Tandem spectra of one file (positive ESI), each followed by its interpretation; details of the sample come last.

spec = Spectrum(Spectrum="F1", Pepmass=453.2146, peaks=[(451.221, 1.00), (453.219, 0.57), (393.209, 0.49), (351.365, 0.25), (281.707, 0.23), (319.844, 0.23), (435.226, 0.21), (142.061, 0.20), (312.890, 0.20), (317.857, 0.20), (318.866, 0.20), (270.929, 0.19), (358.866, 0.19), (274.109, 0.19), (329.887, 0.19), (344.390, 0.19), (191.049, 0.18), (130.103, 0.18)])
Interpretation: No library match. Formula: undetermined. tR 3.1 min.

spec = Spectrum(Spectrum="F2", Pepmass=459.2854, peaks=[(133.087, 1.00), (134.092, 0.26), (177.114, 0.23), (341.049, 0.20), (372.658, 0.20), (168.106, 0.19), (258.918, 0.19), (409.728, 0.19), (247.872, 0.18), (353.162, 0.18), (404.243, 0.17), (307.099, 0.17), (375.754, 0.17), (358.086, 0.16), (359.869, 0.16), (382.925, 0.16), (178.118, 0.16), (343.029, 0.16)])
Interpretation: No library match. Formula: undetermined. tR 3.2 min.

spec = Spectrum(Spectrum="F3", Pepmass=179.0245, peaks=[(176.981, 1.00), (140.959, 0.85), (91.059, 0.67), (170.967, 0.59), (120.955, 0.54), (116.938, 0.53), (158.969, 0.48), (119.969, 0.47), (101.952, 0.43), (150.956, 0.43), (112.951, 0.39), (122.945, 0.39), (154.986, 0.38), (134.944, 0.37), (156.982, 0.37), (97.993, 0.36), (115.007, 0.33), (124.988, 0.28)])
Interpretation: Likely inorganic or metal-containing ion. (p = 0.65). tR 3.2 min.

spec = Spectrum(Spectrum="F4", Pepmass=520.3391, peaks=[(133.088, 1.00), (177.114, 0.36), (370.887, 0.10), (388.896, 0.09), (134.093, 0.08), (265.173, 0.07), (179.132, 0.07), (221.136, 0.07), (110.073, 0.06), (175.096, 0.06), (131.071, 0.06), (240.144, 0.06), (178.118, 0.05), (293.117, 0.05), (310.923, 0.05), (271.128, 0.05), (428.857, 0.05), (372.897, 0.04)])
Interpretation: [M+NH4]+ of C22H46O12, probably undecaethylene glycol, OCCOCCOCCOCCOCCOCCOCCOCCOCCOCCOCCO. (p = 0.85). tR 3.3 min.
Possible structures for C22H46O12 [M+NH4]+ (probability): undecaethylene glycol, OCCOCCOCCOCCOCCOCCOCCOCCOCCOCCOCCO: 85% | none of these: 15%
Peak assignments: 131.071 C6H11O3+ | 133.088 C6H13O3+ (*CCOCCOCCO)

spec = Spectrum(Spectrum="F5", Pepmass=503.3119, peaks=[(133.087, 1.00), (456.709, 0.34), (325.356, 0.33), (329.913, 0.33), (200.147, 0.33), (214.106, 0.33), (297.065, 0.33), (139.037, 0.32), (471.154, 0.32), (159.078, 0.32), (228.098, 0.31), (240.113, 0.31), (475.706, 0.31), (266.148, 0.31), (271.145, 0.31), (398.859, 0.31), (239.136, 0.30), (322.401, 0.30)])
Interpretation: Ion formula probably C22H47O12+. This scan alone may not settle the call. Some main peaks are unassigned, so the spectrum may be mixed. tR 3.3 min.

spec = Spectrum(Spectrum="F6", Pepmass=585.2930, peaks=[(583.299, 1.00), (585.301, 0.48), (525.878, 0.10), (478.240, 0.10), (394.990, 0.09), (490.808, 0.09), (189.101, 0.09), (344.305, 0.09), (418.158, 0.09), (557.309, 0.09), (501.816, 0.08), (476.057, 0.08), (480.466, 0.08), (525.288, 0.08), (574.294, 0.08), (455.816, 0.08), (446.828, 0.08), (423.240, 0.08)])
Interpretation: Ion formula probably C24H50KO13+. This ion alone may not settle the call. Some main peaks are unassigned, so the spectrum may be mixed. tR 3.4 min.

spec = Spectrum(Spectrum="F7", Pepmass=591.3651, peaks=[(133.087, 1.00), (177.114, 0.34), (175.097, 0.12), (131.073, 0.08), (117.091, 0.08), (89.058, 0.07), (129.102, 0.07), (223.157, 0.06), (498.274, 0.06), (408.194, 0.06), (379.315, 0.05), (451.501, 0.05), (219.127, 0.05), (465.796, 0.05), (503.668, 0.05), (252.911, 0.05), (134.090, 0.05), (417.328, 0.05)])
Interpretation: [M+H]+ of C26H54O14, probably HO-PEG13-OH, OCCOCCOCCOCCOCCOCCOCCOCCOCCOCCOCCOCCOCCO. Likely class: Organooxygen compounds. (p = 0.85). tR 3.4 min.
Possible structures for C26H54O14 [M+H]+ (probability): HO-PEG13-OH, OCCOCCOCCOCCOCCOCCOCCOCCOCCOCCOCCOCCOCCO: 85% | none of these: 15%
Peak assignments: 117.091 C6H13O2+ | 133.087 C6H13O3+ (*CCOCCOCCO) | 175.097 C8H15O4+

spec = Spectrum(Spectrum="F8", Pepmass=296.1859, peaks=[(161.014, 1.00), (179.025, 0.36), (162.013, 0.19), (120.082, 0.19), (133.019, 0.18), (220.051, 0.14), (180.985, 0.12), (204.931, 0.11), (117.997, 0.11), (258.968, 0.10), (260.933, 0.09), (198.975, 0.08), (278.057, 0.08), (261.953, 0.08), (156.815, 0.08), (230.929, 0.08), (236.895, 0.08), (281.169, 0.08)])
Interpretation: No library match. Formula: undetermined. tR 3.5 min.

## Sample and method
Species: Homo sapiens
Mass spectrometer: maXis
Preparation in this study: Mucus samples analysed by UPLC-MS/MS on a maXis QTOF instrument.
This injection: material: sinus mucus
Study: CF sinusitis samples
MassIVE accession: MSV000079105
